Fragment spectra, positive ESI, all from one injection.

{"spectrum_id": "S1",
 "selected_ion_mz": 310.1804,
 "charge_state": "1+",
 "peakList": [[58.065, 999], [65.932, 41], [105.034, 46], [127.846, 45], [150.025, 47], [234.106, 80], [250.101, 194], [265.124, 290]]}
Formula candidates: C20H24NO2+ (score 0.76, explains 39%). If C20H24NO2+: fragments: 105.034 C7H5O+, 58.065 C3H8N+. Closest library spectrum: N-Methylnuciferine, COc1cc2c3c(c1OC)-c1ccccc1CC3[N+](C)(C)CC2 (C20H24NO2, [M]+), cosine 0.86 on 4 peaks; too weak to name it. It comes off at 6.1 min.

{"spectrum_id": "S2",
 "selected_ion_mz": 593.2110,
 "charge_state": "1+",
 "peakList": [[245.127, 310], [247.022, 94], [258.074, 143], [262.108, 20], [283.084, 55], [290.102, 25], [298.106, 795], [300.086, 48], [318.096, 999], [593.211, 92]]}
Formula candidates: C29H34N2NaO10+ (score 0.37, explains 97%). It comes off at 6.1 min.

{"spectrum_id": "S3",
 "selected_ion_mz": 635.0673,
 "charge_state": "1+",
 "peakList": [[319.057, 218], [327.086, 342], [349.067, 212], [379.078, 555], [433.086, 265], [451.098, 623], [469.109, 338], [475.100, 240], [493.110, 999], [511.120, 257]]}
Tentative composition C25H24NaO16S+. (p = 0.59). It comes off at 6.2 min.
Fragment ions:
- 327.086 C18H15O6+
- 379.078 C19H16NaO7+
- 451.098 C22H20NaO9+
- 469.109 C22H22NaO10+
- 475.100 C24H20NaO9+
- 493.110 C24H22NaO10+
- 511.120 C24H24NaO11+

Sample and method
Organism: Piper
MS platform: Orbitrap ID-X
Preparation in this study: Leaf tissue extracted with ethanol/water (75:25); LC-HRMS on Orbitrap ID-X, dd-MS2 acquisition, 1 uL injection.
Material: leaf
Extract: ethanol/water 75:25
Method: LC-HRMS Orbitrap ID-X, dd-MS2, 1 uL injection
Data set: Piper Plants LC-HRMS Screening
MassIVE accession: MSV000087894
